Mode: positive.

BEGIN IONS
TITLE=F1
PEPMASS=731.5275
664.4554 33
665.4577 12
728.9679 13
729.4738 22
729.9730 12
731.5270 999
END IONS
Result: Tentative composition C38H76NaO11+. Another ion of the same compound would help confirm this. It comes off at 22.3 min.

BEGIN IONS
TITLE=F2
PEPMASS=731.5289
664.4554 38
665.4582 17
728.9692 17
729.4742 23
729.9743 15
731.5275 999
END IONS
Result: Tentative composition C38H76NaO11+. Another ion of the same compound would help confirm this. It comes off at 22.3 min.

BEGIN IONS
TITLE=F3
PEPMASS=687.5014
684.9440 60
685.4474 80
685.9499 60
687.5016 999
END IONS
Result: Reads as inorganic or metal-containing ion. Estimated probability 0.80. It comes off at 22.2 min.

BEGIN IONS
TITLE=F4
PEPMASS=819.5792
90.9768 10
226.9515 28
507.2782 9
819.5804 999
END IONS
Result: Tentative composition C42H84NaO13+. Another ion of the same compound would help confirm this. It comes off at 22.5 min.

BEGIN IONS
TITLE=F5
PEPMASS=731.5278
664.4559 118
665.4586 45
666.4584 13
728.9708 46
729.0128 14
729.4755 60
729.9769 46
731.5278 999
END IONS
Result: Tentative composition C38H76NaO11+. Another ion of the same compound would help confirm this. It comes off at 22.2 min.

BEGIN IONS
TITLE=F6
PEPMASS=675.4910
128.0318 10 C3H7NNaO3+
309.2787 9 C20H37O2+
435.2831 29 C22H40N2NaO5+
436.2852 7
588.4585 22 C34H63NNaO5+
589.4608 5
657.4806 13 C37H66N2NaO6+
675.4911 999 C37H68N2NaO7+ precursor
END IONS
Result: [M+Na]+ of C37H68N2O7; a weak lead is CC(C)CCCCCCCC=CCCC(=O)OC(CCCCCCCCCCCC(C)C)CC(=O)NCC(=O)NC(CO)C(=O)O or something close to it. Class: Carboxylic acids and derivatives. Estimated probability 0.52. It comes off at 22.8 min.
Chance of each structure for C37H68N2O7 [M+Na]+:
  CC(C)CCCCCCCC=CCCC(=O)OC(CCCCCCCCCCCC(C)C)CC(=O)NCC(=O)NC(CO)C(=O)O (0.38)
  CCCCCC=CCCCCCCCC(=O)OC(CCCCCCCC)CCCCCCCC(=O)NCC(=O)NC(CO)C(=O)O (0.13)
  CCCCCC=CCCCCCCCC(=O)OC(CCCCCCC)CCCCCCCCC(=O)NCC(=O)NC(CO)C(=O)O (in silico) (0.03)
  other (0.46)

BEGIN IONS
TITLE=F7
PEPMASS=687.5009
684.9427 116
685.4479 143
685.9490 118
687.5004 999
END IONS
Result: Reads as inorganic or metal-containing ion. Estimated probability 0.80. It comes off at 22.2 min.

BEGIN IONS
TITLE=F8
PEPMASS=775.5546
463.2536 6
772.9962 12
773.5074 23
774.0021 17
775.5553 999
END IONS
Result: Tentative composition C40H80NaO12+. Another ion of the same compound would help confirm this. It comes off at 22.3 min.

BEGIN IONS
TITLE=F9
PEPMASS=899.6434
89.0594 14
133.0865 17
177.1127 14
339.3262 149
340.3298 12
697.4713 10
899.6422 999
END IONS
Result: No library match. Formula: undetermined. Low-mass fragments fit 133.0865 C6H13O3+, 89.0594 C4H9O2+. It comes off at 22.7 min.

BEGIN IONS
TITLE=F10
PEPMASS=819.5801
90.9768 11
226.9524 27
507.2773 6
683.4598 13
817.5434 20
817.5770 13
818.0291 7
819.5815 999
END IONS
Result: Tentative composition C42H84NaO13+. Another ion of the same compound would help confirm this. It comes off at 22.4 min.

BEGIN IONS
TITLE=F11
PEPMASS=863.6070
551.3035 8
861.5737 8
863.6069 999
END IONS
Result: Tentative composition C44H88NaO14+. Another ion of the same compound would help confirm this. It comes off at 22.5 min.

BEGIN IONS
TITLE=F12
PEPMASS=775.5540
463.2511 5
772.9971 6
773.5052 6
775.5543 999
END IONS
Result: Tentative composition C40H80NaO12+. Another ion of the same compound would help confirm this. It comes off at 22.4 min.

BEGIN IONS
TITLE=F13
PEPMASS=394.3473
94.0651 26 C6H8N+
106.0652 96 C7H8N+
134.0965 589 C9H12N+
135.1002 50
322.2525 44 C23H32N+
394.3474 999 C28H44N+ precursor
END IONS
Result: Tentatively DODPA, CC(C)(C)CC(C)(C)c1ccc(Nc2ccc(C(C)(C)CC(C)(C)C)cc2)cc1 (C28H43N, [M+H]+). Class: Benzene and substituted derivatives. Estimated probability 0.68. It comes off at 21.9 min.
Chance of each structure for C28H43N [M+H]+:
  DODPA, CC(C)(C)CC(C)(C)c1ccc(Nc2ccc(C(C)(C)CC(C)(C)C)cc2)cc1 (0.68)
  CCCCCC(C)(C)c1ccc(Nc2ccc(C(C)(C)CCCCC)cc2)cc1 (0.12)
  CCC(C)(C)C(C)(C)c1ccc(Nc2ccc(C(C)(C)C(C)(C)CC)cc2)cc1 (0.04)
  other (0.16)

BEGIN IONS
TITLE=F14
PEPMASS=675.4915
309.2791 12 C20H37O2+
321.2436 9 C20H33O3+
435.2837 29 C22H40N2NaO5+
570.4510 6
588.4600 18 C34H63NNaO5+
589.4637 7
643.4415 5
657.4814 12 C37H66N2NaO6+
658.4830 8
673.4489 7
673.5211 7
675.4922 999 C37H68N2NaO7+ precursor
END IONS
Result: [M+Na]+ of C37H68N2O7; a weak lead is CC(C)CCCCCCCC=CCCC(=O)OC(CCCCCCCCCCCC(C)C)CC(=O)NCC(=O)NC(CO)C(=O)O or something close to it. Class: Carboxylic acids and derivatives. Estimated probability 0.51. It comes off at 22.7 min.
Chance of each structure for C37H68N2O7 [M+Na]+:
  CC(C)CCCCCCCC=CCCC(=O)OC(CCCCCCCCCCCC(C)C)CC(=O)NCC(=O)NC(CO)C(=O)O (0.38)
  CCCCCC=CCCCCCCCC(=O)OC(CCCCCCCC)CCCCCCCC(=O)NCC(=O)NC(CO)C(=O)O (0.13)
  CCCCCC=CCCCCCCCC(=O)OC(CCCCCCC)CCCCCCCCC(=O)NCC(=O)NC(CO)C(=O)O (in silico) (0.03)
  other (0.46)

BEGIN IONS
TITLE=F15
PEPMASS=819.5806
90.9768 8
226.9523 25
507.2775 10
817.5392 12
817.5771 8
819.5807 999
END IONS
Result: Tentative composition C42H84NaO13+. Another ion of the same compound would help confirm this. It comes off at 22.4 min.

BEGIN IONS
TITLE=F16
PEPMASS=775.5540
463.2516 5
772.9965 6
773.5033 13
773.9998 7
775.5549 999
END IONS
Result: Tentative composition C40H80NaO12+. Another ion of the same compound would help confirm this. It comes off at 22.3 min.

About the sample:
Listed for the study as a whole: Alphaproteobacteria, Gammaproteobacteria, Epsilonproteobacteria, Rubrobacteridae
Acquired on: maXis
Preparation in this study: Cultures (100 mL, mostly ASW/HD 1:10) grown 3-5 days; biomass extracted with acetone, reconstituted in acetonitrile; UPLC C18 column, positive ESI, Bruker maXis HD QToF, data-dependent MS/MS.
Extract: acetone extract of biomass
Material: bacterial cells
Method: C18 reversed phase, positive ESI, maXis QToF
Data set: A metabolomics toolbox to assess and compare the metabolic potential of unexplored recalcitrant bacteria
MassIVE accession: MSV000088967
